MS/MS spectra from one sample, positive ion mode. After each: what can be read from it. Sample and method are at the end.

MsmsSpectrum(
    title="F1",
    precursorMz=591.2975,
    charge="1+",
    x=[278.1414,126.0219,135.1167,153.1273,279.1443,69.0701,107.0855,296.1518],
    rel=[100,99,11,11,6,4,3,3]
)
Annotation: Ion formula probably C24H51N2O10S2+. This ion alone may not settle the call. (p = 0.83). It comes off at 119 s.
Peaks: 69.0701: C5H9+ | 126.0219: C2H8NO3S+ | 135.1167: C10H15+ | 153.1273: C10H17O+ | 278.1414: C12H24NO4S+

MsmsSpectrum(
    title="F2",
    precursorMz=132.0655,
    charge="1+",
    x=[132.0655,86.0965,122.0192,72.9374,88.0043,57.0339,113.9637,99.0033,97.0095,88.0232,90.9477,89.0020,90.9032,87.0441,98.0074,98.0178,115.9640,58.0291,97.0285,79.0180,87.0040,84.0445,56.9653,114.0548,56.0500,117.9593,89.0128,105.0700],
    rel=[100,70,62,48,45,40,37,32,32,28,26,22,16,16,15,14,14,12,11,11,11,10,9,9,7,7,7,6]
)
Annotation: Ion formula probably C5H10NO3+. This spectrum alone may not be enough to confirm it. Some main peaks are unassigned, so the spectrum may be mixed. It comes off at 123 s.

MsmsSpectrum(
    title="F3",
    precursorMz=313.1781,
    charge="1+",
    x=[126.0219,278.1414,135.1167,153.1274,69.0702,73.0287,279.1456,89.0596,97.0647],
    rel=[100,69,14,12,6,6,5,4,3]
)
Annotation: Ion formula probably C12H29N2O5S+. This ion alone may not settle the call. (p = 0.59). It comes off at 120 s.
Peaks: 69.0702: C5H9+ | 73.0287: C3H5O2+ | 126.0219: C2H8NO3S+ | 135.1167: C10H15+ | 153.1274: C10H17O+ | 278.1414: C12H24NO4S+ (loss of H2O + NH3)

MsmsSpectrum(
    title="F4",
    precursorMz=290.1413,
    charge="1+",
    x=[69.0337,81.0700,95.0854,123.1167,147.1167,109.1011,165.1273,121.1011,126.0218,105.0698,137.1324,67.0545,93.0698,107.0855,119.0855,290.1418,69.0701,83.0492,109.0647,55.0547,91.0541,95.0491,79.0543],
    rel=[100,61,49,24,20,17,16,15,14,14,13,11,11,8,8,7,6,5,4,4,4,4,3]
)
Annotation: Likely formula C13H23NO4S ([M+H]+, ion C13H24NO4S+). (p = 0.85). It comes off at 124 s.
Peaks: 67.0545: C5H7+ | 69.0337: C4H5O+ | 69.0701: C5H9+ | 81.0700: C6H9+ | 83.0492: C5H7O+ | 93.0698: C7H9+ | 95.0854: C7H11+ | 105.0698: C8H9+ | 107.0855: C8H11+ | 109.1011: C8H13+ | 119.0855: C9H11+ | 121.1011: C9H13+ | 123.1167: C9H15+ | 126.0218: C2H8NO3S+ | 137.1324: C10H17+ | 147.1167: C11H15+ | 165.1273: C11H17O+ | 290.1418: precursor

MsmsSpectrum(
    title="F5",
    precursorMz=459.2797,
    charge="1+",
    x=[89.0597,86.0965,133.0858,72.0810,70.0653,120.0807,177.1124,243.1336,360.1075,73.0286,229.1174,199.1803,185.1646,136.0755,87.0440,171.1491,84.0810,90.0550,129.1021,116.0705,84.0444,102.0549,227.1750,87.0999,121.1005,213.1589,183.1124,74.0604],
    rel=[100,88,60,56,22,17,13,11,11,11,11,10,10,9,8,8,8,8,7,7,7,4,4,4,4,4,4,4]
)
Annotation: Small ions: 171.1491 C9H19N2O+, 136.0755 C8H10NO+, 133.0858 C6H13O3+, 129.1021 C6H13N2O+, 120.0807 C8H10N+, 116.0705 C5H10NO2+, 90.0550 C3H8NO2+, 89.0597 C4H9O2+, 87.0440 C4H7O2+, 86.0965 C5H12N+, 84.0810 C5H10N+, 84.0444 C4H6NO+, 73.0286 C3H5O2+, 72.0810 C4H10N+, 70.0653 C4H8N+. Often a marker: 133.0858 (polyethylene glycol unit), 120.0807 (phenylalanine immonium), 89.0597 (polyethylene glycol unit); isomers are possible. No confident formula. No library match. It comes off at 119 s.

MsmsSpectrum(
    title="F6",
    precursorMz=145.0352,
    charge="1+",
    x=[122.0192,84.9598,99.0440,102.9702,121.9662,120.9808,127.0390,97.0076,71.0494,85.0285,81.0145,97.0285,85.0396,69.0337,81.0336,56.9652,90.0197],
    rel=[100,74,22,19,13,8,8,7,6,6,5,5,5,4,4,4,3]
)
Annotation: Small ions: 99.0440 C5H7O2+, 85.0285 C4H5O2+. No confident formula. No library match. It comes off at 122 s.

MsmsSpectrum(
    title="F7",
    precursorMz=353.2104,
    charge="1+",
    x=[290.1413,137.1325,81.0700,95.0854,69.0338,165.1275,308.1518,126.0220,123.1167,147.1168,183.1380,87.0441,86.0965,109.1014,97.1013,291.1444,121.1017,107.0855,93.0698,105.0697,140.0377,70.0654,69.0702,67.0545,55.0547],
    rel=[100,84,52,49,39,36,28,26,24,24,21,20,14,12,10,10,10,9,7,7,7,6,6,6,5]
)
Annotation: Mass differences fit C2H7N to 308.1518. Small ions: 165.1275 C11H17O+, 147.1168 C11H15+, 137.1325 C10H17+, 123.1167 C9H15+, 121.1017 C9H13+, 109.1014 C8H13+, 107.0855 C8H11+, 105.0697 C8H9+, 97.1013 C7H13+, 95.0854 C7H11+, 93.0698 C7H9+, 87.0441 C4H7O2+, 86.0965 C5H12N+, 81.0700 C6H9+, 70.0654 C4H8N+, 69.0702 C5H9+, 69.0338 C4H5O+, 67.0545 C5H7+, 55.0547 C4H7+. No confident formula. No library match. It comes off at 124 s.

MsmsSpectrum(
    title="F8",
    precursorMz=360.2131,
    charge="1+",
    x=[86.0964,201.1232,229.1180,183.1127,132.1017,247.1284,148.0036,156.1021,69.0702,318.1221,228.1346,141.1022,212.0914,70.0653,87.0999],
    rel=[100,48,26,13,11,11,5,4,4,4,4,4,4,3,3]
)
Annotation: [M+H]+ of C16H29N3O6; a weak lead is Leu-Asp-Ile, CCC(C)C(NC(=O)C(CC(=O)O)NC(=O)C(N)CC(C)C)C(=O)O or something close to it. (p = 0.51). It comes off at 118 s.
Peaks: 69.0702: C5H9+ | 86.0964: C5H12N+ | 132.1017: C6H14NO2+ | 156.1021: C8H14NO2+ | 183.1127: C9H15N2O2+ | 201.1232: C9H17N2O3+ | 229.1180: C10H17N2O4+ | 247.1284: C10H19N2O5+
Ranked candidates for C16H29N3O6 [M+H]+: Ile-Asp-Ile, CCC(C)C(N)C(=O)NC(CC(=O)O)C(=O)NC(C(=O)O)C(C)CC (0.13) | Leu-Asp-Ile, CCC(C)C(NC(=O)C(CC(=O)O)NC(=O)C(N)CC(C)C)C(=O)O (0.08) | Ile-Asp-Leu, CCC(C)C(N)C(=O)NC(CC(=O)O)C(=O)NC(CC(C)C)C(=O)O (0.06) | Leu-Asp-Leu, CC(C)CC(N)C(=O)NC(CC(=O)O)C(=O)NC(CC(C)C)C(=O)O (0.06) | not listed (0.67)

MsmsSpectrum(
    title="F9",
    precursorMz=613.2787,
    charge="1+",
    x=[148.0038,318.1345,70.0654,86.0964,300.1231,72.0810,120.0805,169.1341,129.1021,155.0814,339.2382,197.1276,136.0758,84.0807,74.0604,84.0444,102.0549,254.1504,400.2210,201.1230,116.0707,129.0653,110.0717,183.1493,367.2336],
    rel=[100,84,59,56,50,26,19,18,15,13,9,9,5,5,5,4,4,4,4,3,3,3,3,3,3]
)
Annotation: Likely formula C12H25NO5S ([2M+Na]+, ion C24H50N2NaO10S2+). Likely class: Fatty Acyls. This ion alone may not settle the call. (p = 0.87). It comes off at 120 s.
Peaks: 70.0654: C4H8N+ | 72.0810: C4H10N+ | 74.0604: C3H8NO+ | 84.0807: C5H10N+ | 86.0964: C5H12N+ | 120.0805: C8H10N+ | 129.1021: C6H13N2O+ | 136.0758: C8H10NO+ | 155.0814: C7H11N2O2+ | 169.1341: C9H17N2O+ | 197.1276: C10H17N2O2+ | 339.2382: C16H35O7+

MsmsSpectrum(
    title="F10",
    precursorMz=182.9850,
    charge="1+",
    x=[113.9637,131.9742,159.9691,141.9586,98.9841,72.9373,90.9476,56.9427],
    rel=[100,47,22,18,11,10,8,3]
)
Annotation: Likely inorganic or metal-containing ion. (p = 0.80). It comes off at 113 s.

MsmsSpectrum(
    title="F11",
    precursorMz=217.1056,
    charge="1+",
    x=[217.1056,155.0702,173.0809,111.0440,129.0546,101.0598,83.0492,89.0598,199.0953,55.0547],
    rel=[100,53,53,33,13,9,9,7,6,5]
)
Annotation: Tentatively Lactone G (AA-DEG), O=C1CCCCC(=O)OCCOCCO1 (C10H16O5, [M+H]+). (p = 0.62). It comes off at 123 s.
Peaks: 55.0547: C4H7+ | 83.0492: C5H7O+ | 89.0598: C4H9O2+ | 101.0598: C5H9O2+ | 111.0440: C6H7O2+ | 129.0546: C6H9O3+ (loss of C4H8O2) | 155.0702: C8H11O3+ (loss of C2H6O2) | 173.0809: C8H13O4+ (loss of C2H4O) | 217.1056: precursor
Ranked candidates for C10H16O5 [M+H]+: Lactone G (AA-DEG), O=C1CCCCC(=O)OCCOCCO1 (0.62) | not listed (0.38)

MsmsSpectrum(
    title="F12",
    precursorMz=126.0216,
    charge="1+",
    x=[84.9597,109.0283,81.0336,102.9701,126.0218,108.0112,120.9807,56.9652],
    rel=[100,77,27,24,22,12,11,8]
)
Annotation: The ion is C2H8NO3S+. Some main peaks are unassigned, so the spectrum may be mixed. It comes off at 118 s.

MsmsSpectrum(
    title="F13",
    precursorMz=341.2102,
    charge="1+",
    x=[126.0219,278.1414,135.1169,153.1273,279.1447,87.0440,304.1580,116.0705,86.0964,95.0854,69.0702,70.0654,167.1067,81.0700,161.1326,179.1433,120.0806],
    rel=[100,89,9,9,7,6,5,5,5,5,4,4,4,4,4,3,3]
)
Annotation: Ion formula probably C14H33N2O5S+. (p = 0.68). It comes off at 119 s.
Peaks: 69.0702: C5H9+ | 70.0654: C4H8N+ | 86.0964: C5H12N+ | 87.0440: C4H7O2+ | 95.0854: C7H11+ | 116.0705: C5H10NO2+ | 126.0219: C2H8NO3S+ | 135.1169: C10H15+ | 153.1273: C10H17O+ | 278.1414: C12H24NO4S+ (loss of C2H9NO)

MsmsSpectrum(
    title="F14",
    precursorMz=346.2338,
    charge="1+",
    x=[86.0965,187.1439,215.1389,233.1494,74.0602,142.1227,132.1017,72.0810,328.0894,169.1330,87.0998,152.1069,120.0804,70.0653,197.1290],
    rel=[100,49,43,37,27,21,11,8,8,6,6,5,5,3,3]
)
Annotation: [M+H]+ of C16H31N3O5; a weak lead is Thr-Leu-Ile, CCC(C)C(NC(=O)C(CC(C)C)NC(=O)C(N)C(C)O)C(=O)O or something close to it. Likely class: Polypeptides. (p = 0.52). It comes off at 120 s.
Peaks: 72.0810: C4H10N+ | 74.0602: C3H8NO+ | 86.0965: C5H12N+ | 120.0804: C8H10N+ | 132.1017: C6H14NO2+ | 142.1227: C8H16NO+ | 152.1069: C9H14NO+ | 169.1330: C9H17N2O+ | 187.1439: C9H19N2O2+ | 215.1389: C10H19N2O3+ | 233.1494: C10H21N2O4+
Ranked candidates for C16H31N3O5 [M+H]+: Thr-Ile-Ile, CCC(C)C(NC(=O)C(NC(=O)C(N)C(C)O)C(C)CC)C(=O)O (0.13) | Thr-Ile-Leu, CCC(C)C(NC(=O)C(N)C(C)O)C(=O)NC(CC(C)C)C(=O)O (0.07) | Thr-Leu-Ile, CCC(C)C(NC(=O)C(CC(C)C)NC(=O)C(N)C(C)O)C(=O)O (0.05) | not listed (0.75)

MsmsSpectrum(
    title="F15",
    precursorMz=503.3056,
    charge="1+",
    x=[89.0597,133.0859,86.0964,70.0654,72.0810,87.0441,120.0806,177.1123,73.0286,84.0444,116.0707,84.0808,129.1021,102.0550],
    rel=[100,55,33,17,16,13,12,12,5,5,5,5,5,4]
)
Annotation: Small ions: 133.0859 C6H13O3+, 120.0806 C8H10N+, 116.0707 C5H10NO2+, 89.0597 C4H9O2+, 87.0441 C4H7O2+, 86.0964 C5H12N+, 84.0444 C4H6NO+, 73.0286 C3H5O2+, 72.0810 C4H10N+, 70.0654 C4H8N+. Often a marker: 133.0859 (polyethylene glycol unit), 89.0597 (polyethylene glycol unit), 86.0964 (leucine or isoleucine immonium); isomers are possible. No confident formula. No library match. It comes off at 122 s.

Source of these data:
Source given for the study: environmental samples
MS platform: Q Exactive
Preparation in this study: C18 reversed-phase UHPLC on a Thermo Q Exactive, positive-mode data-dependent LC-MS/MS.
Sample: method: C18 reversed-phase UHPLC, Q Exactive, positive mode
Project: EMP 500 Metabolomics
Tags: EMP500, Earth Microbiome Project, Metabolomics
